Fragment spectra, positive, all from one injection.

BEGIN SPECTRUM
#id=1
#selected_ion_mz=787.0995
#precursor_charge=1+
peak 363.0332 I=1, peak 321.0244 I=2, peak 303.0136 I=12, peak 297.0618 I=1, peak 279.0484 I=1, peak 277.0345 I=100 C13H9O7+,
peak 261.0394 I=1, peak 259.0228 I=2, peak 237.0394 I=3, peak 233.0444 I=1, peak 153.0184 I=32 C7H5O4+, peak 127.0390 I=4
END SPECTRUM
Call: C34H27O22+; most likely C34H26O22 as [M+H]+. No structure assigned. Estimated probability 0.98. Observed at 235 s.
Structure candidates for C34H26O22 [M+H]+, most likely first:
Tellimagrandin I, O=C(OC1C(O)OC2COC(=O)c3cc(O)c(O)c(O)c3-c3c(cc(O)c(O)c3O)C(=O)OC2C1OC(=O)c1cc(O)c(O)c(O)c1)c1cc(O)c(O)c(O)c1: 11%
O=C(OCC1OC(OC(=O)c2cc(O)c(O)c(O)c2)C(O)C2OC(=O)c3cc(O)c(O)c(O)c3-c3c(cc(O)c(O)c3O)C(=O)OC12)c1cc(O)c(O)c(O)c1: 4%
something else: 85%

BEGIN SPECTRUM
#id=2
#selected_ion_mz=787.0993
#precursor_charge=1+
peak 363.0342 I=1, peak 321.0248 I=2, peak 303.0138 I=11, peak 297.0614 I=2, peak 277.0345 I=100 C13H9O7+, peak 261.0397 I=2,
peak 259.0231 I=2, peak 237.0397 I=3, peak 153.0184 I=30 C7H5O4+, peak 127.0392 I=3
END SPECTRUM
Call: C34H27O22+; most likely C34H26O22 as [M+H]+. No structure assigned. Likely class: Tannins. Estimated probability 0.98. Observed at 237 s.
Structure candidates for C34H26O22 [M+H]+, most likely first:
Tellimagrandin I, O=C(OC1C(O)OC2COC(=O)c3cc(O)c(O)c(O)c3-c3c(cc(O)c(O)c3O)C(=O)OC2C1OC(=O)c1cc(O)c(O)c(O)c1)c1cc(O)c(O)c(O)c1: 11%
O=C(OCC1OC(OC(=O)c2cc(O)c(O)c(O)c2)C(O)C2OC(=O)c3cc(O)c(O)c(O)c3-c3c(cc(O)c(O)c3O)C(=O)OC12)c1cc(O)c(O)c(O)c1: 4%
something else: 85%

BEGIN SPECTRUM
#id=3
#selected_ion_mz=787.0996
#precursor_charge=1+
peak 363.0349 I=1, peak 321.0248 I=2, peak 303.0136 I=11, peak 297.0600 I=2, peak 277.0345 I=100 C13H9O7+, peak 261.0395 I=1,
peak 259.0242 I=2, peak 237.0394 I=3, peak 153.0184 I=31 C7H5O4+, peak 127.0393 I=3, peak 81.0341 I=1
END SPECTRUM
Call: C34H27O22+; most likely C34H26O22 as [M+H]+. No structure assigned. Estimated probability 0.98. Observed at 238 s.
Structure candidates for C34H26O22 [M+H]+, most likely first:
Tellimagrandin I, O=C(OC1C(O)OC2COC(=O)c3cc(O)c(O)c(O)c3-c3c(cc(O)c(O)c3O)C(=O)OC2C1OC(=O)c1cc(O)c(O)c(O)c1)c1cc(O)c(O)c(O)c1: 11%
O=C(OCC1OC(OC(=O)c2cc(O)c(O)c(O)c2)C(O)C2OC(=O)c3cc(O)c(O)c(O)c3-c3c(cc(O)c(O)c3O)C(=O)OC12)c1cc(O)c(O)c(O)c1: 4%
something else: 85%

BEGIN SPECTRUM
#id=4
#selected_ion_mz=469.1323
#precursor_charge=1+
peak 469.1311 I=100 C19H26NaO12+ (precursor), peak 437.1255 I=2, peak 337.0881 I=2, peak 317.0848 I=19 C11H18NaO9+, peak 301.1092 I=1, peak 289.3141 I=1,
peak 229.0693 I=1 C8H14NaO6+, peak 183.0654 I=1 C9H11O4+, peak 181.0488 I=1, peak 175.0357 I=1, peak 155.0230 I=3, peak 154.0215 I=3,
peak 153.0183 I=13 C7H5O4+, peak 139.0389 I=1 C7H7O3+, peak 133.1016 I=1 C10H13+, peak 127.0389 I=1, peak 123.0443 I=1 C7H7O2+, peak 115.1247 I=1,
peak 85.0290 I=1 C4H5O2+
END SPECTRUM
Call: Best ion formula, uncertain: C19H26NaO12+. A better scan would help confirm this. Estimated probability 0.79. Observed at 239 s.
Structure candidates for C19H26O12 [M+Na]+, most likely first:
COC(=O)c1ccc(OC2OC(CO)C(O)C(O)C2OC2OCC(O)(CO)C2O)cc1: 10%
Gaultherin, COC(=O)c1ccccc1OC1OC(COC2OCC(O)C(O)C2O)C(O)C(O)C1O: 4%
Bungeiside D, CC(=O)c1ccc(OC2OC(COC3OCC(O)C(O)C3O)C(O)C(O)C2O)cc1O: 3%
Cinnacasolide A, COC(=O)c1cccc(OC2OC(COC3OCC(O)(CO)C3O)C(O)C(O)C2O)c1: 3%
something else: 80%

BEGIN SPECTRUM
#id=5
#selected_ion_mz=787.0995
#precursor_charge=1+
peak 363.0352 I=1, peak 321.0242 I=1, peak 303.0136 I=10, peak 297.0601 I=1, peak 277.0344 I=100 C13H9O7+, peak 261.0394 I=1,
peak 259.0227 I=2, peak 237.0396 I=2, peak 153.0183 I=32 C7H5O4+, peak 127.0391 I=3
END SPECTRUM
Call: C34H27O22+; most likely C34H26O22 as [M+H]+. No structure assigned. Estimated probability 0.98. Observed at 239 s.
Structure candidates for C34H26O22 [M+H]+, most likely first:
Tellimagrandin I, O=C(OC1C(O)OC2COC(=O)c3cc(O)c(O)c(O)c3-c3c(cc(O)c(O)c3O)C(=O)OC2C1OC(=O)c1cc(O)c(O)c(O)c1)c1cc(O)c(O)c(O)c1: 11%
O=C(OCC1OC(OC(=O)c2cc(O)c(O)c(O)c2)C(O)C2OC(=O)c3cc(O)c(O)c(O)c3-c3c(cc(O)c(O)c3O)C(=O)OC12)c1cc(O)c(O)c(O)c1: 4%
something else: 85%

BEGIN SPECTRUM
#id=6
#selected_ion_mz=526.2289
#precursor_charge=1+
peak 329.1352 I=2, peak 329.1009 I=4, peak 328.1306 I=3, peak 317.1385 I=100 C18H21O5+, peak 311.1276 I=15, peak 299.1279 I=32 C18H19O4+,
peak 293.1174 I=21, peak 287.1278 I=2, peak 283.0961 I=9, peak 281.1173 I=4 C18H17O3+, peak 273.1118 I=12, peak 271.0964 I=13 C16H15O4+,
peak 267.1033 I=1, peak 253.0863 I=2, peak 251.1071 I=11 C17H15O2+, peak 241.0873 I=1, peak 220.1519 I=1, peak 193.0862 I=4,
peak 189.0913 I=2, peak 175.0757 I=12 C11H11O2+, peak 167.1056 I=2, peak 163.0754 I=10 C10H11O2+, peak 162.0680 I=2, peak 151.0755 I=21 C9H11O2+,
peak 149.0598 I=4 C9H9O2+, peak 137.0599 I=18 C8H9O2+, peak 131.0496 I=3, peak 85.0289 I=4
END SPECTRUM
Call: Tentatively 4,7'-Epoxy-3'-methoxy-4',5,9,9'-lignanetetrol 9'-glucoside, COc1cc(C2Oc3c(O)cc(CCCO)cc3C2COC2OC(CO)C(O)C(O)C2O)ccc1O or a related isomer (C25H32O11, [M+NH4]+). Likely class: 2-arylbenzofuran flavonoids. Estimated probability 0.52. Observed at 240 s.
Structure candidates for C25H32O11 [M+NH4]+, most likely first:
4,7'-Epoxy-3'-methoxy-4',5,9,9'-lignanetetrol 9'-glucoside, COc1cc(C2Oc3c(O)cc(CCCO)cc3C2COC2OC(CO)C(O)C(O)C2O)ccc1O: 28%
Massonianoside D, COc1cc(C2Oc3c(O)cc(CCCO)cc3C2CO)ccc1OC1OC(CO)C(O)C(O)C1O: 4%
something else: 68%

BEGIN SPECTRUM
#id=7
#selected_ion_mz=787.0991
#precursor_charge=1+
peak 363.0353 I=1, peak 321.0243 I=1, peak 303.0134 I=11, peak 297.0607 I=1, peak 277.0344 I=100 C13H9O7+, peak 261.0397 I=1,
peak 259.0229 I=1, peak 237.0395 I=2, peak 153.0183 I=31 C7H5O4+, peak 127.0391 I=3, peak 81.0340 I=1
END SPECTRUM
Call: C34H27O22+; most likely C34H26O22 as [M+H]+. No structure assigned. Estimated probability 0.98. Observed at 240 s.
Structure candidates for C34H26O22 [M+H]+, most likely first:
Tellimagrandin I, O=C(OC1C(O)OC2COC(=O)c3cc(O)c(O)c(O)c3-c3c(cc(O)c(O)c3O)C(=O)OC2C1OC(=O)c1cc(O)c(O)c(O)c1)c1cc(O)c(O)c(O)c1: 11%
O=C(OCC1OC(OC(=O)c2cc(O)c(O)c(O)c2)C(O)C2OC(=O)c3cc(O)c(O)c(O)c3-c3c(cc(O)c(O)c3O)C(=O)OC12)c1cc(O)c(O)c(O)c1: 4%
something else: 85%

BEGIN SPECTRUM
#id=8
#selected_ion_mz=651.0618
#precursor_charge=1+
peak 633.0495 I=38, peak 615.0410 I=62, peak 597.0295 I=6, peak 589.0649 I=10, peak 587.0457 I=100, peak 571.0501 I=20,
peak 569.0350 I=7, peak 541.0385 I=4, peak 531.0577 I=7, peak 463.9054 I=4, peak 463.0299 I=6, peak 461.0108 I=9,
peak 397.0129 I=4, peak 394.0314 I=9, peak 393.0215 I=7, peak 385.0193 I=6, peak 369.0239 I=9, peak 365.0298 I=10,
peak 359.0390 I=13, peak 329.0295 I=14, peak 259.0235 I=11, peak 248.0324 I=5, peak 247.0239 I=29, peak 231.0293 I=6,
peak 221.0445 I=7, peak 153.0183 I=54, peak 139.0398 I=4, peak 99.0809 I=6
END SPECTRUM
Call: C30H19O17+; most likely C30H18O17 as [M+H]+. No structure assigned. Observed at 242 s.

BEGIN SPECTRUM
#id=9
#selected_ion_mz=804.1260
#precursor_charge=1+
peak 617.0756 I=2, peak 467.0794 I=1, peak 429.1793 I=1, peak 414.2183 I=11, peak 413.2147 I=14, peak 321.0237 I=2,
peak 303.0134 I=15, peak 297.0598 I=3, peak 279.0491 I=1, peak 278.0378 I=2, peak 277.0344 I=100 C13H9O7+, peak 261.0391 I=2,
peak 259.0234 I=2, peak 237.0399 I=4 C11H9O6+, peak 233.0443 I=2, peak 171.0292 I=2, peak 153.0183 I=73 C7H5O4+, peak 127.0392 I=4,
peak 109.0287 I=2, peak 99.0808 I=2, peak 85.0288 I=1
END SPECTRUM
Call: Tentatively O=C(OC1OC2COC(=O)c3cc(O)c(O)c(O)c3-c3c(cc(O)c(O)c3O)C(=O)OC(C2O)C1OC(=O)c1cc(O)c(O)c(O)c1)c1cc(O)c(O)c(O)c1 or a related isomer (C34H26O22, [M+NH4]+). Estimated probability 0.52. Observed at 242 s.

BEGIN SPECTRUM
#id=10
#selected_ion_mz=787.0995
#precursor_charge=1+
peak 363.0347 I=1, peak 321.0219 I=1, peak 303.0137 I=12, peak 297.0592 I=1, peak 277.0344 I=100 C13H9O7+, peak 261.0389 I=2,
peak 259.0245 I=2, peak 237.0393 I=2, peak 153.0183 I=31 C7H5O4+, peak 127.0393 I=4, peak 81.0341 I=1
END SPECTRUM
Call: C34H27O22+; most likely C34H26O22 as [M+H]+. No structure assigned. Estimated probability 0.98. Observed at 243 s.
Structure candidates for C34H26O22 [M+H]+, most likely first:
Tellimagrandin I, O=C(OC1C(O)OC2COC(=O)c3cc(O)c(O)c(O)c3-c3c(cc(O)c(O)c3O)C(=O)OC2C1OC(=O)c1cc(O)c(O)c(O)c1)c1cc(O)c(O)c(O)c1: 11%
O=C(OCC1OC(OC(=O)c2cc(O)c(O)c(O)c2)C(O)C2OC(=O)c3cc(O)c(O)c(O)c3-c3c(cc(O)c(O)c3O)C(=O)OC12)c1cc(O)c(O)c(O)c1: 4%
something else: 85%

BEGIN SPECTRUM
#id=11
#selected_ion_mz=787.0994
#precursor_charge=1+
peak 363.0346 I=1, peak 321.0243 I=2, peak 303.0136 I=12, peak 279.0488 I=1, peak 277.0344 I=100 C13H9O7+, peak 261.0395 I=1,
peak 259.0227 I=2, peak 237.0392 I=2, peak 153.0184 I=31 C7H5O4+, peak 127.0393 I=3
END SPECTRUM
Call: C34H27O22+; most likely C34H26O22 as [M+H]+. No structure assigned. Estimated probability 0.98. Observed at 244 s.
Structure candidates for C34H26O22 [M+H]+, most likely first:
Tellimagrandin I, O=C(OC1C(O)OC2COC(=O)c3cc(O)c(O)c(O)c3-c3c(cc(O)c(O)c3O)C(=O)OC2C1OC(=O)c1cc(O)c(O)c(O)c1)c1cc(O)c(O)c(O)c1: 11%
O=C(OCC1OC(OC(=O)c2cc(O)c(O)c(O)c2)C(O)C2OC(=O)c3cc(O)c(O)c(O)c3-c3c(cc(O)c(O)c3O)C(=O)OC12)c1cc(O)c(O)c(O)c1: 4%
something else: 85%

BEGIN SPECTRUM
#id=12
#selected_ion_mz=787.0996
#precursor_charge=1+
peak 363.0351 I=1, peak 321.0248 I=1, peak 303.0136 I=11, peak 297.0594 I=2, peak 277.0344 I=100 C13H9O7+, peak 261.0398 I=1,
peak 259.0232 I=2, peak 237.0401 I=3, peak 153.0183 I=30 C7H5O4+, peak 127.0390 I=3, peak 81.0339 I=1
END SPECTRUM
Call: C34H27O22+; most likely C34H26O22 as [M+H]+. No structure assigned. Estimated probability 0.98. Observed at 245 s.
Structure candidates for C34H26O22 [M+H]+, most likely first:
Tellimagrandin I, O=C(OC1C(O)OC2COC(=O)c3cc(O)c(O)c(O)c3-c3c(cc(O)c(O)c3O)C(=O)OC2C1OC(=O)c1cc(O)c(O)c(O)c1)c1cc(O)c(O)c(O)c1: 11%
O=C(OCC1OC(OC(=O)c2cc(O)c(O)c(O)c2)C(O)C2OC(=O)c3cc(O)c(O)c(O)c3-c3c(cc(O)c(O)c3O)C(=O)OC12)c1cc(O)c(O)c(O)c1: 4%
something else: 85%

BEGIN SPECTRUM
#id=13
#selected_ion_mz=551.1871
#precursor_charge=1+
peak 551.1870 I=39 C23H32N2NaO12+ (precursor), peak 533.1779 I=3, peak 519.1611 I=100 C22H28N2NaO11+, peak 501.1518 I=4, peak 491.1663 I=45 C21H28N2NaO10+, peak 477.1495 I=1,
peak 475.1701 I=5 C21H28N2NaO9+, peak 473.1550 I=7 C21H26N2NaO9+, peak 463.1751 I=1, peak 457.1604 I=2, peak 445.1612 I=8 C22H25N2O8+, peak 435.1740 I=2,
peak 350.0880 I=1, peak 342.1208 I=2, peak 341.1126 I=2, peak 314.1263 I=1, peak 313.1179 I=5 C15H18N2NaO4+, peak 297.1237 I=1,
peak 295.1092 I=1, peak 209.1545 I=2, peak 191.1434 I=2, peak 191.0700 I=1, peak 161.0599 I=1, peak 147.0443 I=3,
peak 137.0601 I=1, peak 85.0290 I=1
END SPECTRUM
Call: Best ion formula, uncertain: C23H32N2NaO12+. Another ion of the same compound would help confirm this. Estimated probability 0.51. Observed at 246 s.

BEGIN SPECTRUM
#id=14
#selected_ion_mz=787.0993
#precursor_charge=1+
peak 449.1141 I=2, peak 363.0343 I=1, peak 321.0250 I=1, peak 317.0680 I=8, peak 303.0137 I=13, peak 277.0343 I=100 C13H9O7+,
peak 261.0396 I=1, peak 259.0244 I=2, peak 237.0387 I=2, peak 153.0183 I=33 C7H5O4+, peak 127.0393 I=3
END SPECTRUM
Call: C34H27O22+; most likely C34H26O22 as [M+H]+. No structure assigned. Estimated probability 0.98. Observed at 249 s.
Structure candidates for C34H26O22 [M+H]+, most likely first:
Tellimagrandin I, O=C(OC1C(O)OC2COC(=O)c3cc(O)c(O)c(O)c3-c3c(cc(O)c(O)c3O)C(=O)OC2C1OC(=O)c1cc(O)c(O)c(O)c1)c1cc(O)c(O)c(O)c1: 11%
O=C(OCC1OC(OC(=O)c2cc(O)c(O)c(O)c2)C(O)C2OC(=O)c3cc(O)c(O)c(O)c3-c3c(cc(O)c(O)c3O)C(=O)OC12)c1cc(O)c(O)c(O)c1: 4%
something else: 85%

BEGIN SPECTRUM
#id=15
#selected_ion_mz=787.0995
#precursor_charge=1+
peak 321.0256 I=1, peak 317.0678 I=3, peak 303.0139 I=11, peak 297.0603 I=1, peak 277.0344 I=100 C13H9O7+, peak 261.0386 I=1,
peak 259.0243 I=2, peak 237.0396 I=2, peak 153.0183 I=33 C7H5O4+, peak 127.0391 I=3, peak 81.0343 I=1
END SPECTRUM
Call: C34H27O22+; most likely C34H26O22 as [M+H]+. No structure assigned. Likely class: Tannins. Estimated probability 0.98. Observed at 250 s.
Structure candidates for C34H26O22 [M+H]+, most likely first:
Tellimagrandin I, O=C(OC1C(O)OC2COC(=O)c3cc(O)c(O)c(O)c3-c3c(cc(O)c(O)c3O)C(=O)OC2C1OC(=O)c1cc(O)c(O)c(O)c1)c1cc(O)c(O)c(O)c1: 11%
O=C(OCC1OC(OC(=O)c2cc(O)c(O)c(O)c2)C(O)C2OC(=O)c3cc(O)c(O)c(O)c3-c3c(cc(O)c(O)c3O)C(=O)OC12)c1cc(O)c(O)c(O)c1: 4%
something else: 85%

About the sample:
Source: Betula papyrifera
Acquired on: Orbitrap Fusion
Setting: botanical garden, adult live plants
Material: leaf
Data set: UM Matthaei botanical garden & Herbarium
Tags: Plant peptides
